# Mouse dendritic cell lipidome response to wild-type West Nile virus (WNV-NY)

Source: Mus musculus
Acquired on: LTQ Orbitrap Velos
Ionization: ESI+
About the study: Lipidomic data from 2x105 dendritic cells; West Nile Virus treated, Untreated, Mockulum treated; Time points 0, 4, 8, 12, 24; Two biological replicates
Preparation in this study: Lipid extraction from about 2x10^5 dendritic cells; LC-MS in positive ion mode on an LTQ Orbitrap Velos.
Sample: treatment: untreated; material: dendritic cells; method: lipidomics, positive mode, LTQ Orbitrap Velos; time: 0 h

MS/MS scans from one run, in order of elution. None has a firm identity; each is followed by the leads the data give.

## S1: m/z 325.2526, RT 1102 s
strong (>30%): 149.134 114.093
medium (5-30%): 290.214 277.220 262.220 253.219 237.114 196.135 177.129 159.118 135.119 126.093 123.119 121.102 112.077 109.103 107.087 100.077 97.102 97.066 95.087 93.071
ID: Mass differences fit H2O + NH3 to 290.214. Tentative composition C18H33N2O3+. This scan alone may not settle the call.

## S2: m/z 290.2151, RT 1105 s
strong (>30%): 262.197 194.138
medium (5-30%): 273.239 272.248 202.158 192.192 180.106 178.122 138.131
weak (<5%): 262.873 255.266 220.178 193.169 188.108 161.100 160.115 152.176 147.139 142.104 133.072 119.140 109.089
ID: Tentative composition C18H28NO2+. Some main peaks are unassigned, so the spectrum may be mixed.

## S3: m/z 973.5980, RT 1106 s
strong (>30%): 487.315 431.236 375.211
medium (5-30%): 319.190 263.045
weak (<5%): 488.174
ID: Likely formula C29H43O4P ([2M+H]+, ion C58H87O8P2+). This ion alone may not settle the call.

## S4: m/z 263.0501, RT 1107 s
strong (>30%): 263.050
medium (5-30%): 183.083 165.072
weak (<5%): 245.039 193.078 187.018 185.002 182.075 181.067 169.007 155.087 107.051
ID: Mass differences fit HPO3 to 183.083, H3PO4 to 165.072. Fragment formulas: 183.083 C13H11O+, 165.072 C13H9+. Likely formula C13H11O4P ([M+H]+, ion C13H12O4P+).
Chance of each structure for C13H11O4P [M+H]+: 9H-fluoren-1-yl dihydrogen phosphate, O=P(O)(O)Oc1cccc2c1Cc1ccccc1-2, p=11%; 11-hydroxy-5H-benzo[d][1,3,2]benzodioxaphosphocine 11-oxide, O=P1(O)Oc2ccccc2Cc2ccccc2O1, p=8%; O=P1(O)Oc2ccccc2C(c2ccccc2)O1 (in silico), p=4%; something else, p=77%

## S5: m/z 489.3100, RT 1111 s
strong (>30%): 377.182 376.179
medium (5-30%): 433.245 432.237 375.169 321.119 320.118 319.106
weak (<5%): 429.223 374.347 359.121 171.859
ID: Mass differences fit C4H8 to 433.245. Formula candidates: C25H45O9+ (score 0.32, explains 77%).

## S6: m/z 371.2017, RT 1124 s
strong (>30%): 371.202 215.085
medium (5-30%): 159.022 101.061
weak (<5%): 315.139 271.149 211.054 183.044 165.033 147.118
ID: Likely metal adduct ion.

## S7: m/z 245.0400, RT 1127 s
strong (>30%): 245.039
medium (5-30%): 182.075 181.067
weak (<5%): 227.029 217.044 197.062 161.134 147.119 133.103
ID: Mass differences fit CO to 217.044. Tentative composition C14H10ClO2+.

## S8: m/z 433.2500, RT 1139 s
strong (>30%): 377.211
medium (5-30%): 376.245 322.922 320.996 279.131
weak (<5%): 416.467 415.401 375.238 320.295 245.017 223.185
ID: [M+H]+ of C23H28N8O; best candidate, uncertain: CCn1c(C(=O)N(C2CC2)C2CC2)cc2c3c(ncn3C)c(Nc3cc(C)n(C)n3)nc21.

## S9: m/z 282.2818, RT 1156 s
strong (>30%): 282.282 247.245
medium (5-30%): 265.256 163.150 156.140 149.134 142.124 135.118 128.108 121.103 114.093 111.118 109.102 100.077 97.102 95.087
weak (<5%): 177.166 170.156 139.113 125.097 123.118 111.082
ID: Mass differences fit NH3 to 265.256, H2O + NH3 to 247.245. A weak lead: FA 18:1 amide, C18H35NO, [M+H]+.

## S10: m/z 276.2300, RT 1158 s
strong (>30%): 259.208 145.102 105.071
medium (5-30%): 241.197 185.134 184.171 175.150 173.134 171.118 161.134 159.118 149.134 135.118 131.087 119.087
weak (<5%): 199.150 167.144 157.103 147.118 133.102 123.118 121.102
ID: No confident match or formula.

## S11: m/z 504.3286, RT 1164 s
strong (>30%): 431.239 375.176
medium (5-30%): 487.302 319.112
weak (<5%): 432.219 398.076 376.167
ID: Mass differences fit NH3 to 487.302. Tentative composition C29H47NO4P+.
Chance of each structure for C29H43O4P [M+NH4]+: CC(C)(C)c1cc2c(c(C(C)(C)C)c1)OP(=O)(O)Oc1c(cc(C(C)(C)C)cc1C(C)(C)C)C2, p=47%; something else, p=53%

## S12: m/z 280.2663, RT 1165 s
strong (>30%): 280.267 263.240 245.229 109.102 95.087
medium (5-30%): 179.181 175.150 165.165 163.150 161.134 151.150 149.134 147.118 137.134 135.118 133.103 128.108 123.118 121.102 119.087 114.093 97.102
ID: Mass differences fit NH3 to 263.240, H2O + NH3 to 245.229. Likely formula C18H33NO ([M+H]+, ion C18H34NO+).

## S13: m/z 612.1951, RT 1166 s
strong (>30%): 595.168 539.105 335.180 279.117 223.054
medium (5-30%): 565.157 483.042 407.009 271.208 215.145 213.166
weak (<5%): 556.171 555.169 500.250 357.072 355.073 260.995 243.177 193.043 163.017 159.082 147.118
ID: Mass differences fit NH3 to 595.168. Formula candidates: C22H34N3O17+ (score 0.41, explains 95%).

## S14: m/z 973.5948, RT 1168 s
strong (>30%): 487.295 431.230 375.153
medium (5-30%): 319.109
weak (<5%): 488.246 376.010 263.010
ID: Likely formula C29H43O4P ([2M+H]+, ion C58H87O8P2+). This ion alone may not settle the call.

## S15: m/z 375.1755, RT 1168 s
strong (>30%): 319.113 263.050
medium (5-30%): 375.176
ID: Mass differences fit C4H8 to 319.113. Tentative composition C21H28O4P+.
